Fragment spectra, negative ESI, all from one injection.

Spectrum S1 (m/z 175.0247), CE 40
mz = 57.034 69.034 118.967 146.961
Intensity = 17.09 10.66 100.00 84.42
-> Composition C6H7O6-; not identified further. Some main peaks are unassigned, so the spectrum may be mixed. The spectrum may be mixed. It comes off at 1.1 min.

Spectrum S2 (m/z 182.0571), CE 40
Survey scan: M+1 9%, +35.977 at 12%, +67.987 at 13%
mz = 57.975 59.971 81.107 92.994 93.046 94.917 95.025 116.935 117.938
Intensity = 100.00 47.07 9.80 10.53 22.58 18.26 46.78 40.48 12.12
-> Composition C7H8N3O3-; not identified further. A better scan would help confirm this. Some main peaks are unassigned, so the spectrum may be mixed. It comes off at 1.0 min.

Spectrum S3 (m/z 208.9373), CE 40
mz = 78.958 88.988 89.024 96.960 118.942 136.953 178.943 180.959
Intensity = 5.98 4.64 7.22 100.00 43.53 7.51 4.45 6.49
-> Reads as inorganic or metal-containing ion. The spectrum may be mixed. It comes off at 1.2 min.

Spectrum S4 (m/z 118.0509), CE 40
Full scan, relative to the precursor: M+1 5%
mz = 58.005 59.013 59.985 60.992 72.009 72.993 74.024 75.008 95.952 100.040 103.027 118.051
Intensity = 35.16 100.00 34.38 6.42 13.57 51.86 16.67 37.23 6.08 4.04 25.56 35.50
annotation = - [C2H3O2- loss of C2H5NO] - [CHO3- loss of C3H7N] [C2H2NO2- loss of C2H6O] [C2HO3- loss of C2H7N] [C2H4NO2- loss of C2H4O] [C2H3O3- loss of C2H5N] - [C4H6NO2- loss of H2O] - [C4H8NO3- precursor]
-> Ion C4H8NO3-, likely [M-H]- of C4H9NO3; structure open. It comes off at 1.0 min.

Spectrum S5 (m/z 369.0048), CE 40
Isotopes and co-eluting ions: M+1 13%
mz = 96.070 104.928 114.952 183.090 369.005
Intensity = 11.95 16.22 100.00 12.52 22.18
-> Reads as inorganic or metal-containing ion. It comes off at 1.1 min.

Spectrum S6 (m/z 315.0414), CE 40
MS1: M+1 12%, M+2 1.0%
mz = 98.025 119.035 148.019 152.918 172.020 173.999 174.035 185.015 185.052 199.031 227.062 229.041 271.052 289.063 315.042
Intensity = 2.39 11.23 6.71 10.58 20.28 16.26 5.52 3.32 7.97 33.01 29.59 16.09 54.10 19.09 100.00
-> Precursor loses CO2 to 271.052, C3H2O3 to 229.041. No formula scored well. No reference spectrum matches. It comes off at 1.0 min.

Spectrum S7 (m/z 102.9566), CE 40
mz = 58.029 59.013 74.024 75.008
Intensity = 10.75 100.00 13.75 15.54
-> No formula scored well. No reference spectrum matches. The spectrum may be mixed. It comes off at 1.0 min.

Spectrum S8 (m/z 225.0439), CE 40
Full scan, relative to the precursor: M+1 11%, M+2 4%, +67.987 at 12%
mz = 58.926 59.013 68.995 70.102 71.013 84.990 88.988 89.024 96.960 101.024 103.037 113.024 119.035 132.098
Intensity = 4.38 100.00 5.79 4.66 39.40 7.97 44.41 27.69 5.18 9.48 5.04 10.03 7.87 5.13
annotation = - [C2H3O2-] - - [C3H3O2-] - [C2HO4-] [C3H5O3-] [HO4S-] [C4H5O3-] - [C5H5O3-] [C4H7O4-] -
-> Ion C7H13O6S-, likely [M-H]- of C7H14O6S; structure open. It comes off at 1.1 min.
Candidates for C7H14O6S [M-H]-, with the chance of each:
2-(hydroxymethyl)-6-(sulfanylmethoxy)oxane-3,4,5-triol, OCC1OC(OCS)C(O)C(O)C1O, p=0.36
2-(hydroxymethyl)-6-methylsulfanyloxyoxane-3,4,5-triol, CSOC1OC(CO)C(O)C(O)C1O, p=0.20
6-(hydroxymethyl)-2-(sulfanylmethyl)oxane-2,3,4,5-tetrol, OCC1OC(O)(CS)C(O)C(O)C1O, p=0.03
something else, p=0.41

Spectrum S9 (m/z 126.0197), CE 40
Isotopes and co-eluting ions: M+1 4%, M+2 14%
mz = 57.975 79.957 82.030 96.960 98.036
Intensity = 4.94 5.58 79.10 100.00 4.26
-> Ion C5H4NO3-, likely [M-H]- of C5H5NO3; structure open. It comes off at 1.1 min.

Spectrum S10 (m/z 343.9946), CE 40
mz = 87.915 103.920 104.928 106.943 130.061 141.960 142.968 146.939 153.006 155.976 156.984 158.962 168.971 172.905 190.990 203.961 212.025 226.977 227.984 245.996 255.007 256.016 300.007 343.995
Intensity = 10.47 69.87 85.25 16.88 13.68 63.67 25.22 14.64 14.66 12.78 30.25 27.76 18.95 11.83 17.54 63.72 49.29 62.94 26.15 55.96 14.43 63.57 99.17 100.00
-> Reads as inorganic or metal-containing ion. It comes off at 1.0 min.

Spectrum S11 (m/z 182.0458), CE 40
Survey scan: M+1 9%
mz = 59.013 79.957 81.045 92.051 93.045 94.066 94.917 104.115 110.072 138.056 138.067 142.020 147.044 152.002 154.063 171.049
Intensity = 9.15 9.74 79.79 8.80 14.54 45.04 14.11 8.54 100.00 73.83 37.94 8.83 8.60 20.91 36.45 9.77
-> Ion formula probably C8H8NO4-. Some main peaks are unassigned, so the spectrum may be mixed. It comes off at 0.9 min.

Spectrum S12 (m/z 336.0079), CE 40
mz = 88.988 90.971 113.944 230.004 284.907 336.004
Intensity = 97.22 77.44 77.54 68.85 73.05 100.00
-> Reads as inorganic or metal-containing ion. It comes off at 1.0 min.

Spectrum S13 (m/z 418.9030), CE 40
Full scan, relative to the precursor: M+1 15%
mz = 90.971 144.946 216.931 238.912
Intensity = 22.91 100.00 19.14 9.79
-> Reads as inorganic or metal-containing ion. It comes off at 1.1 min.

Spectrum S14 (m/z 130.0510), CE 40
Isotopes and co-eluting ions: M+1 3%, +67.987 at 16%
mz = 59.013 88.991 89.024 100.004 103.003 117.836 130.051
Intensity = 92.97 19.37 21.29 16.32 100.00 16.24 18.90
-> Composition C5H8NO3-; not identified further. It comes off at 1.2 min.

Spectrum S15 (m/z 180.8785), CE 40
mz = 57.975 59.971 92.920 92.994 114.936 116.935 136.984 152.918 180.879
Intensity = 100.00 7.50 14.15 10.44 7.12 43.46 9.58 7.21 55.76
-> Reads as inorganic or metal-containing ion. It comes off at 1.0 min.

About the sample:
Sample origin: Canis lupus familiaris
MS platform: Thermo Q Exactive Orbitrap
Material: serum
This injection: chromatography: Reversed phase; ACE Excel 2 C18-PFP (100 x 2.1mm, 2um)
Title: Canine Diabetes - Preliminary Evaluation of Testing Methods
